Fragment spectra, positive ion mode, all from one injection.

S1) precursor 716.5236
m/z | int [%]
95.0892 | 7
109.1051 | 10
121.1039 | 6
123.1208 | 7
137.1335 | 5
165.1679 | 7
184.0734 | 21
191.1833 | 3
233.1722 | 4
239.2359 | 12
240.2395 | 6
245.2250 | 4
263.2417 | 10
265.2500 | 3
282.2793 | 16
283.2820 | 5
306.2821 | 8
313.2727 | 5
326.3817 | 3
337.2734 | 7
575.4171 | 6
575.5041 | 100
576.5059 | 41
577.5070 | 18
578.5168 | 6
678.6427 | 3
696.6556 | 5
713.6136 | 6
Composition C39H75NO8P+; not identified further. A better scan would help confirm this. Elutes at 8.3 min.

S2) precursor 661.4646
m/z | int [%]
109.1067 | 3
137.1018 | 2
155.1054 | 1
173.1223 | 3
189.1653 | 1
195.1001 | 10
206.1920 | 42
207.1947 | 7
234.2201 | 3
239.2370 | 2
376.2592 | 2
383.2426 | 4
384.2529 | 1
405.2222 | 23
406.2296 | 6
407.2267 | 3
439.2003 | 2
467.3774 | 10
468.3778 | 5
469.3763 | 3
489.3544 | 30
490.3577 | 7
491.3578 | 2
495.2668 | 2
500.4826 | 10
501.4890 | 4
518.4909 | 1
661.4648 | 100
Best ion formula, uncertain: C37H66NaO8+. This spectrum alone may not be enough to confirm it. Elutes at 8.9 min.

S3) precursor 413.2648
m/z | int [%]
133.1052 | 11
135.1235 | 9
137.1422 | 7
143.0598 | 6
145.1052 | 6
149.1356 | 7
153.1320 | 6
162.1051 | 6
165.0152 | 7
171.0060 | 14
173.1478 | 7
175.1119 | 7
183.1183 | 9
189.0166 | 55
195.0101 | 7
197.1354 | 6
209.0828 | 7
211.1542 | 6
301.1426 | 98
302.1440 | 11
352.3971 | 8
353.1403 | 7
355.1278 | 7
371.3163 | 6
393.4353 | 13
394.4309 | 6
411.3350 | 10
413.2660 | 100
Candidate ion formulas, none certain: C19H42O7P+ (38% of fragment height). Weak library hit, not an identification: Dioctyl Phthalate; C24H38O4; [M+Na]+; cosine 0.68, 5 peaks. Elutes at 8.4 min.

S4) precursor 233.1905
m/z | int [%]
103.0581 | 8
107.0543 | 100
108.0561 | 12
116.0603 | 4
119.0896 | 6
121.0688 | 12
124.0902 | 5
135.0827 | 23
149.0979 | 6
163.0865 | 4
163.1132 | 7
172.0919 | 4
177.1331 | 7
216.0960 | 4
Best ion formula, uncertain: C16H25O+. This spectrum alone may not be enough to confirm it. Some main peaks are unassigned, so the spectrum may be mixed. Elutes at 7.5 min.

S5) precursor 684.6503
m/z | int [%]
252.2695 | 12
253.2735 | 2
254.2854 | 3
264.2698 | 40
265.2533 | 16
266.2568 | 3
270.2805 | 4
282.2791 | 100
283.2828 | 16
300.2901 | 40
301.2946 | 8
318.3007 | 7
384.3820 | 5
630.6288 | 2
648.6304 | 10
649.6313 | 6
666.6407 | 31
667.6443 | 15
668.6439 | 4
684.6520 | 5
Composition C42H86NO5+; not identified further. Elutes at 9.2 min.

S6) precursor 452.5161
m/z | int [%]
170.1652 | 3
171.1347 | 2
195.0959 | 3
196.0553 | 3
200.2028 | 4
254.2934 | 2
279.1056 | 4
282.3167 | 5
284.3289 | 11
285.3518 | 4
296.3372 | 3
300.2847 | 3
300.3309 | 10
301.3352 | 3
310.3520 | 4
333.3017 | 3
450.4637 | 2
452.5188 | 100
Best ion formula, uncertain: C31H66N+. A better scan would help confirm this. Elutes at 11.5 min.

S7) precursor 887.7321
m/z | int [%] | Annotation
207.0951 | 7 | 
262.1306 | 5 | 
309.1284 | 5 | 
319.2326 | 5 | 
364.1506 | 6 | 
377.1525 | 5 | 
377.2509 | 5 | C26H33O2+
395.2094 | 5 | C21H31O7+
463.3033 | 5 | 
467.2733 | 5 | 
501.3611 | 8 | C31H49O5+
551.5049 | 9 | C35H67O4+
552.5002 | 9 | 
562.4199 | 5 | 
573.3724 | 6 | 
573.4730 | 11 | 
575.5089 | 5 | C37H67O4+
614.4910 | 5 | 
727.5900 | 5 | C46H79O6+ (loss of C9H20O2)
731.6291 | 6 | 
746.6127 | 6 | 
757.5131 | 7 | 
757.5989 | 100 | C47H81O7+ (loss of C8H18O)
758.5974 | 44 | 
759.6026 | 16 | 
869.7284 | 13 | C55H97O7+ (loss of H2O)
870.7324 | 7 | 
887.7409 | 29 | 
Best ion formula, uncertain: C55H99O8+. Elutes at 11.3 min.

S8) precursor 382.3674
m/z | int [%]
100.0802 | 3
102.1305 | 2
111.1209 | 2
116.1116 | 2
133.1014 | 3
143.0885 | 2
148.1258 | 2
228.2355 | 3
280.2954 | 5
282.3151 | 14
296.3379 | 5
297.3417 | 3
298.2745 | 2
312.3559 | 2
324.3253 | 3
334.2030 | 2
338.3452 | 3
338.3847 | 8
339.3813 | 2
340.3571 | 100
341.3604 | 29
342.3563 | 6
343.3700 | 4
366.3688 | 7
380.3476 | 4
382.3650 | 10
Best ion formula, uncertain: C24H48NO2+. Elutes at 8.9 min.

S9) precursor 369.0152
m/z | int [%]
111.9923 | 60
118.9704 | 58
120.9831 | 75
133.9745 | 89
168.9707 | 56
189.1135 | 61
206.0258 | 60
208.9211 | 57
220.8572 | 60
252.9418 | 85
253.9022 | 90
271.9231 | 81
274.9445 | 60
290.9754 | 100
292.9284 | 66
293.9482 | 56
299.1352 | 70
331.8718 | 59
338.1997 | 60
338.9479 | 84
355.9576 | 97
Likely inorganic or metal-containing ion. (p = 0.65). Elutes at 12.6 min.

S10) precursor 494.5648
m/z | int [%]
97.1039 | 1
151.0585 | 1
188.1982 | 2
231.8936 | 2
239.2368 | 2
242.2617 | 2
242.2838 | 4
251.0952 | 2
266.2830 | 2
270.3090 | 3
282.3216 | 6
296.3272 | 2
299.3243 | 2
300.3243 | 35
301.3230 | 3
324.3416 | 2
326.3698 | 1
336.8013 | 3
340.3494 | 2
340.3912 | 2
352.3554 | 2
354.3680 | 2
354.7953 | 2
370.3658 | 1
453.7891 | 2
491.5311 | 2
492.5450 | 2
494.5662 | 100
Best ion formula, uncertain: C34H72N+. A better scan would help confirm this. Elutes at 12.1 min.

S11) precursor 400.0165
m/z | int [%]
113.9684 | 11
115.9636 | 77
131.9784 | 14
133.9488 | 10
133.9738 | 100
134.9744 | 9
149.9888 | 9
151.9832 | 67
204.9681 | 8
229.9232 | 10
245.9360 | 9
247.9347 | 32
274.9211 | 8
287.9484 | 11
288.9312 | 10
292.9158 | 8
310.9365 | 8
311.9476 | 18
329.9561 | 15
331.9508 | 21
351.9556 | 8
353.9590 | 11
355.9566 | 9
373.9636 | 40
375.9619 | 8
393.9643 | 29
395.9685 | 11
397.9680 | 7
Likely inorganic or metal-containing ion. (p = 0.80). Elutes at 12.9 min.

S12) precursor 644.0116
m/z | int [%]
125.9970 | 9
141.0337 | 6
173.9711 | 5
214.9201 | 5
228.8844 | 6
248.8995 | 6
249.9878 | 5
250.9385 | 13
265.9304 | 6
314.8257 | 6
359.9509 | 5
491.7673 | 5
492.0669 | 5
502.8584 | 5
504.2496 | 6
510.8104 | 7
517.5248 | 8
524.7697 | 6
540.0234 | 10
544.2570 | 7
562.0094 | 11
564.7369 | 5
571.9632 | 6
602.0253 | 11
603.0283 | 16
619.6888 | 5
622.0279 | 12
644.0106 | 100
Likely inorganic or metal-containing ion. (p = 0.65). Elutes at 12.6 min.

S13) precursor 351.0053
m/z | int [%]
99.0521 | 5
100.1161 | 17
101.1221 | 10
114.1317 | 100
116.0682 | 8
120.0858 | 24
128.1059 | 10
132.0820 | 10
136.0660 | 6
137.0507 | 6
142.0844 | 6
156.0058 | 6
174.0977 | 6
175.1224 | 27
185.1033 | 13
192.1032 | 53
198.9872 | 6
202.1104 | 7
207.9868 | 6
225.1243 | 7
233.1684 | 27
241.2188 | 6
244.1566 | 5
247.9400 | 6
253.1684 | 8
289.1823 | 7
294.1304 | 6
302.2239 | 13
By mass alone: 132.0820 C9H10N+. No formula scored well. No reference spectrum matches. Elutes at 3.5 min.

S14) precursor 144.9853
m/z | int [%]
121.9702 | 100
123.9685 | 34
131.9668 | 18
Likely inorganic or metal-containing ion. (p = 0.80). Elutes at 12.2 min.

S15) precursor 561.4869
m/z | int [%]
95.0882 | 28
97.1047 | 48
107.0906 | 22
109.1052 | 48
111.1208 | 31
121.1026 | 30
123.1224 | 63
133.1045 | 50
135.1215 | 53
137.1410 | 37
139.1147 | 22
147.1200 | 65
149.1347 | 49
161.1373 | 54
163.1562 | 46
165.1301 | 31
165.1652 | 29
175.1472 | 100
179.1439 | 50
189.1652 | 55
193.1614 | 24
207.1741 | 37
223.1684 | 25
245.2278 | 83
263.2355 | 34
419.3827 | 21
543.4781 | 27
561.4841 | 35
Composition C36H65O4+; not identified further. Some main peaks are unassigned, so the spectrum may be mixed. Elutes at 7.4 min.

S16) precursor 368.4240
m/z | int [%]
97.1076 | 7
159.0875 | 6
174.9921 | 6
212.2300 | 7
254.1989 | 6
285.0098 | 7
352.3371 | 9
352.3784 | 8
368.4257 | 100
Best ion formula, uncertain: C25H54N+. Elutes at 10.8 min.

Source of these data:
Species: Trachymyrmex septentrionalis
Instrument: impact
Study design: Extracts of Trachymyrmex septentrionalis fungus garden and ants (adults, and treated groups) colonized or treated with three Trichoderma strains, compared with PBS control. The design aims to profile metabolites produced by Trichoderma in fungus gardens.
Sample metadata: material: ant; treatment: control (PBS); extract: dichloromethane-methanol 2:1
Project: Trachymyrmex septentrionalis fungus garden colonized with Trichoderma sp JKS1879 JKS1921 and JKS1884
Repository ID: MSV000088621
